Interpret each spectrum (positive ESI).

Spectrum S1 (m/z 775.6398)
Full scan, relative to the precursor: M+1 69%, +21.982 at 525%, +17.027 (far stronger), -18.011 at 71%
519.405 999 C32H55O5+
493.390 760
577.518 270 C37H69O4+
89.059 155
85.028 129 C4H5O2+
133.086 124
532.083 113
111.092 110
425.187 110
121.101 102 C9H13+
ID: Best ion formula, uncertain: C48H87O7+. Observed at 566 s. Energy setting: 35.

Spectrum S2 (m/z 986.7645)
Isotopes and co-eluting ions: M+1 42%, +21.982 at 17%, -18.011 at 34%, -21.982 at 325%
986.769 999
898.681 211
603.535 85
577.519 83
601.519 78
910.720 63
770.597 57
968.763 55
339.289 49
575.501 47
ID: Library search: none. No confident formula. Observed at 567 s. Energy setting: 35.

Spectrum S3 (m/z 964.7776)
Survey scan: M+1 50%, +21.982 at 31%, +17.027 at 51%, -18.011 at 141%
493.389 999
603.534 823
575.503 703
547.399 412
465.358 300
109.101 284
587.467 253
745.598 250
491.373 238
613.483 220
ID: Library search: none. No confident formula. Low-mass fragments fit 109.101 C8H13+. Observed at 567 s. Energy setting: 35.

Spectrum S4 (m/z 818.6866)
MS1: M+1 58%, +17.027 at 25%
519.404 999 C32H55O5+
603.535 187 C39H71O4+
521.420 59 C32H57O5+
95.085 52 C7H11+
135.117 45 C10H15+
153.127 43 C10H17O+
339.289 41 C21H39O3+
517.389 39
121.101 34
181.122 28
ID: Best ion formula, uncertain: C50H92NO7+. Observed at 568 s. Energy setting: 35.

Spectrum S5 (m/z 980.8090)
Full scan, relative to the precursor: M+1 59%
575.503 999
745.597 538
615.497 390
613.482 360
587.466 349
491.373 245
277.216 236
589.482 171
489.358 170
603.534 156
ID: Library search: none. No confident formula. Observed at 569 s. Energy setting: 35.

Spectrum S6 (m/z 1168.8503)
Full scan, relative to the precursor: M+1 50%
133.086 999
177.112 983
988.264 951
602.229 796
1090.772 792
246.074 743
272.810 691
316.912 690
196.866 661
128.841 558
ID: Best ion formula, uncertain: C58H122NO21+. This scan alone may not settle the call. Much of the strong signal is not assigned to this ion. Observed at 569 s. Energy setting: 35.

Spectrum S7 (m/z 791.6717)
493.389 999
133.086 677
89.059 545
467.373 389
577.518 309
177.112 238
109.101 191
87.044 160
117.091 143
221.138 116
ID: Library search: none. No confident formula. Low-mass fragments fit 133.086 C6H13O3+, 117.091 C6H13O2+, 109.101 C8H13+, 89.059 C4H9O2+, 87.044 C4H7O2+. Commonly read as 133.086 (polyethylene glycol unit), 89.059 (polyethylene glycol unit), though other structures fit. The spectrum may be mixed. Observed at 570 s. Energy setting: 35.

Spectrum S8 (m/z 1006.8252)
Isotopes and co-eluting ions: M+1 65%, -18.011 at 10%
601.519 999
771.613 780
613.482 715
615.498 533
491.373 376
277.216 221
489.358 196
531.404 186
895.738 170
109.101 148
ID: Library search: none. No confident formula. Low-mass fragments fit 109.101 C8H13+. Observed at 570 s. Energy setting: 35.

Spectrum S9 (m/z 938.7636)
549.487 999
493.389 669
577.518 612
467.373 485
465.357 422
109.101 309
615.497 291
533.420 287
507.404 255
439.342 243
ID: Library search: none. No confident formula. Low-mass fragments fit 109.101 C8H13+. The spectrum may be mixed. Observed at 571 s. Energy setting: 35.

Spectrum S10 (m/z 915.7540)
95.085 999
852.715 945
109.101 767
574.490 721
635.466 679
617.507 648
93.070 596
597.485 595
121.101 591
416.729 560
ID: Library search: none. No confident formula. Low-mass fragments fit 121.101 C9H13+, 109.101 C8H13+, 95.085 C7H11+, 93.070 C7H9+. The spectrum may be mixed. Observed at 572 s. Energy setting: 35.

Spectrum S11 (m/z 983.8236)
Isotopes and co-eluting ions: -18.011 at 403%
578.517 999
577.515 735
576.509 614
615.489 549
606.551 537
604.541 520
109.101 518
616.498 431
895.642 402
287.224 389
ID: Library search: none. No confident formula. Low-mass fragments fit 109.101 C8H13+. Observed at 572 s. Energy setting: 35.

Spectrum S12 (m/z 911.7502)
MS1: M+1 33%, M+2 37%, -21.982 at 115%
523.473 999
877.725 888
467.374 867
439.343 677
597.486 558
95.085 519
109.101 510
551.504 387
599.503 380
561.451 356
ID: Ion formula C57H100NO7+; adduct and structure open. Likely class: Glycerolipids. What was isolated is the M+1 isotope of that ion. Confidence 0.95. Observed at 573 s. Energy setting: 35.

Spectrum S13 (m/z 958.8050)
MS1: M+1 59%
613.482 999 C39H65O5+
958.801 925 precursor
601.518 799 C39H69O4+
615.496 540 C39H67O5+
895.736 377 C57H99O7+
631.492 364 C39H67O6+
277.216 333 C18H29O2+
603.533 223 C39H71O4+
275.200 201 C18H27O2+
339.289 175 C21H39O3+
ID: Best ion formula, uncertain: C59H108NO8+. Confidence 0.67. Observed at 573 s. Energy setting: 35.

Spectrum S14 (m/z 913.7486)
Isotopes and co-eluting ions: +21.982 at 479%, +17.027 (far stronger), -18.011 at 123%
878.728 999
613.482 716 C39H65O5+
439.342 512 C26H47O5+
467.373 508 C28H51O5+
524.475 500
631.492 486 C39H67O6+
95.085 483 C7H11+
468.377 480
109.101 417 C8H13+
615.498 409 C39H67O5+
ID: Best ion formula, uncertain: C57H101O8+. This ion alone may not settle the call. Confidence 0.79. Observed at 573 s. Energy setting: 35.

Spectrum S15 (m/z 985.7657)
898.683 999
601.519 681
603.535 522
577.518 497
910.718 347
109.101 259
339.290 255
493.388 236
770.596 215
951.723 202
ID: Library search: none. No confident formula. Low-mass fragments fit 109.101 C8H13+. Observed at 574 s. Energy setting: 35.

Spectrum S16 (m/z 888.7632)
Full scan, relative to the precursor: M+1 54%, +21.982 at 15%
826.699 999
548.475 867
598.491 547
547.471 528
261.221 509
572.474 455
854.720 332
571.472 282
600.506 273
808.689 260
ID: Best ion formula, uncertain: C55H102NO7+. Observed at 576 s. Energy setting: 35.

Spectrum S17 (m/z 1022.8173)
111.091 999
577.518 482 C37H69O4+
603.534 460 C39H71O4+
339.289 287 C21H39O3+
493.389 260 C30H53O5+
605.547 255 C39H73O4+
606.929 173
467.072 167
617.510 151 C39H69O5+
165.155 141
ID: Best ion formula, uncertain: C67H108NO6+. Confidence 0.56. Observed at 576 s. Energy setting: 35.

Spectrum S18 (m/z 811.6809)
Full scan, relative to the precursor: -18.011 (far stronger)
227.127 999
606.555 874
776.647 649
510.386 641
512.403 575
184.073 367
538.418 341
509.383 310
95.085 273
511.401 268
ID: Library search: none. No confident formula. Low-mass fragments fit 95.085 C7H11+. Observed at 576 s. Energy setting: 35.

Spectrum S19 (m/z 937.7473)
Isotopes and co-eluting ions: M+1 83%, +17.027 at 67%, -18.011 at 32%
549.488 999 C35H65O4+
493.389 637 C30H53O5+
577.519 561 C37H69O4+
467.373 484 C28H51O5+
465.358 351 C28H49O5+
719.583 343 C44H79O7+
533.420 280 C33H57O5+
589.483 261 C37H65O5+
109.101 259 C8H13+
95.085 250 C7H11+
ID: Best ion formula, uncertain: C57H102NaO8+. Observed at 576 s. Energy setting: 35.

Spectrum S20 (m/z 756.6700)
579.534 999 C37H71O4+
483.404 484 C29H55O5+
455.373 448 C27H51O5+
341.305 403 C21H41O3+
313.273 386 C19H37O3+
721.633 318 C45H85O6+
133.086 203
89.059 200
95.085 87 C7H11+
177.112 86
ID: Best ion formula, uncertain: C45H90NO7+. The spectrum may be mixed. Observed at 577 s. Energy setting: 35.

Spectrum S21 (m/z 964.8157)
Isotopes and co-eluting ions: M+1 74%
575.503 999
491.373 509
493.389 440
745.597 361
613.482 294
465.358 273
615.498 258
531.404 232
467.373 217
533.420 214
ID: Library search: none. No confident formula. Observed at 577 s. Energy setting: 35.

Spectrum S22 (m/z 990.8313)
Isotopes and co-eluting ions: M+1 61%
601.518 999 C39H69O4+
491.373 639 C30H51O5+
493.389 469 C30H53O5+
613.482 419
771.612 362
615.498 322 C39H67O5+
531.404 319
533.419 277
489.358 146 C30H49O5+
109.101 141 C8H13+
ID: Best ion formula, uncertain: C60H112NO9+. This scan alone may not settle the call. Confidence 0.75. Observed at 578 s. Energy setting: 35.

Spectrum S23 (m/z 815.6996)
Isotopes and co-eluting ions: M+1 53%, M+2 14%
184.073 999 C5H15NO4P+
125.000 58 C2H6O4P+
815.700 42 precursor
797.690 11
ID: C47H96N2O6P+; most likely C47H95N2O6P as [M+H]+. No structure assigned. Likely class: Sphingolipids. Confidence 0.90. Observed at 578 s. Energy setting: 35.

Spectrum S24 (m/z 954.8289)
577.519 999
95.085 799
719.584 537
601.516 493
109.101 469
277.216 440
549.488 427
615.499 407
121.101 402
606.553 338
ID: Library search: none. No confident formula. Low-mass fragments fit 121.101 C9H13+, 109.101 C8H13+, 95.085 C7H11+. The spectrum may be mixed. Observed at 578 s. Energy setting: 35.

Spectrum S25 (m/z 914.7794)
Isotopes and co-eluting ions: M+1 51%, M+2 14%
851.712 999 C55H95O6+
597.488 983 C39H65O4+
573.487 914 C37H65O4+
571.472 726 C37H63O4+
879.734 498
261.221 485 C18H29O+
243.210 215 C18H27+
95.085 194 C7H11+
93.069 183 C7H9+
121.101 174 C9H13+
ID: C57H104NO7+; most likely C57H100O7 as [M+NH4]+. No structure assigned. Likely class: Glycerolipids. Confidence 0.93. Observed at 580 s. Energy setting: 35.

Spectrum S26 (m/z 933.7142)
933.714 999 precursor
845.625 863 C52H86NaO7+
616.501 567
774.632 395
915.703 384 C57H96NaO7+
615.497 293 C39H67O5+
604.536 237
603.530 137 C37H72NaO4+
491.374 134
492.377 127
ID: Best ion formula, uncertain: C57H98NaO8+. The spectrum may be mixed. Observed at 580 s. Energy setting: 35.

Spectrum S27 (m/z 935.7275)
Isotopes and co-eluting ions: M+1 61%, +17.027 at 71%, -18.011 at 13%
935.728 999 precursor
653.474 77
335.219 76 C18H32NaO4+
655.490 65
847.630 48
618.516 44
917.710 38
604.537 28
616.500 22
617.509 18 C37H70NaO5+
ID: Best ion formula, uncertain: C57H100NaO8+. Observed at 580 s. Energy setting: 35.

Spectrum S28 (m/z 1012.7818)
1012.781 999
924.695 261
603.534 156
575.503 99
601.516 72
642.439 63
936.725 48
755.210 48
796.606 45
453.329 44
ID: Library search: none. No confident formula. Observed at 581 s. Energy setting: 35.

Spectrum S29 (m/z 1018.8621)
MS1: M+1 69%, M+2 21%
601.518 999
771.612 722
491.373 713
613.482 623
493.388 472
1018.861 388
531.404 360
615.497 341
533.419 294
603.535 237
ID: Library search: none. No confident formula. Observed at 581 s. Energy setting: 35.

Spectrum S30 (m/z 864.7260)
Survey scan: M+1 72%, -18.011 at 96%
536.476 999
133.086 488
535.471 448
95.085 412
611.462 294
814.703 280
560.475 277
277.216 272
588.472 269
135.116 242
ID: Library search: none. No confident formula. Low-mass fragments fit 135.116 C10H15+, 133.086 C6H13O3+, 95.085 C7H11+. Commonly read as 133.086 (polyethylene glycol unit), though other structures fit. Observed at 581 s. Energy setting: 35.

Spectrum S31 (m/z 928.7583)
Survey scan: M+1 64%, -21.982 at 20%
599.503 999 C39H67O4+
613.482 803 C39H65O5+
877.726 621
597.487 555 C39H65O4+
629.477 356 C39H65O6+
95.085 324 C7H11+
277.216 312 C18H29O2+
293.211 275 C18H29O3+
601.518 204 C39H69O4+
631.492 204 C39H67O6+
ID: C57H102NO8+; most likely C57H98O8 as [M+NH4]+. No structure assigned. Likely class: Glycerolipids. Confidence 0.87. Observed at 582 s. Energy setting: 35.

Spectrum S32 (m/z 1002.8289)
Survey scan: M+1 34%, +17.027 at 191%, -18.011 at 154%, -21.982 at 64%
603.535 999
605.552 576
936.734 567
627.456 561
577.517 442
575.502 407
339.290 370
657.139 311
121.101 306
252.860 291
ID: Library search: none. No confident formula. Low-mass fragments fit 121.101 C9H13+. Observed at 583 s. Energy setting: 35.

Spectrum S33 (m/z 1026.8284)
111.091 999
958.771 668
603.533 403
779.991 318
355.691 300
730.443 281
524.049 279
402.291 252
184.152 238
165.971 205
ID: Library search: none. No confident formula. Low-mass fragments fit 111.091 C6H11N2+. Observed at 583 s. Energy setting: 35.

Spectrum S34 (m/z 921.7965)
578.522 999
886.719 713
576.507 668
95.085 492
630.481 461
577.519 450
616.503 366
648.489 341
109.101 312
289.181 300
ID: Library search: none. No confident formula. Low-mass fragments fit 109.101 C8H13+, 95.085 C7H11+. The spectrum may be mixed. Observed at 583 s. Energy setting: 35.

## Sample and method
Sample origin: Homo sapiens
MS platform: Obitrap ID-X Tribrid
Sample: time: 2-10 days (fresh, pre-placement); material: tibial bone; decomposition stage: Fresh; clinical group: deceased body donor; method: reversed-phase C18, positive ESI, lipidomics
Data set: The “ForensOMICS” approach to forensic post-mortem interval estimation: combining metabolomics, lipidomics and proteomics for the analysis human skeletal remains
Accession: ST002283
